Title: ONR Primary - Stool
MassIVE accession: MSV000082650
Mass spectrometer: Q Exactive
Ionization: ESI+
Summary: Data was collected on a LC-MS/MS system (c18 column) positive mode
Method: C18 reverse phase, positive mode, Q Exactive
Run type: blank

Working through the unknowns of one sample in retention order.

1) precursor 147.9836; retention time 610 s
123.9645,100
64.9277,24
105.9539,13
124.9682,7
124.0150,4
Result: Reads as inorganic or metal-containing ion. (p = 0.80)

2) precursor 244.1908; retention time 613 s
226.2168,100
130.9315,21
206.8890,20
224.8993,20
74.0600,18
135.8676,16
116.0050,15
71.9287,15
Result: Ion formula probably C13H26NO3+. This ion alone may not settle the call.

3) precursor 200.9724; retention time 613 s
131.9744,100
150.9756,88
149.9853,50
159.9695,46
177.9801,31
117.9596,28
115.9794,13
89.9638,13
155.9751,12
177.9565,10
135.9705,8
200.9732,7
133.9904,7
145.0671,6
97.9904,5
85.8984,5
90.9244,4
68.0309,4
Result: Reads as inorganic or metal-containing ion. (p = 0.80)
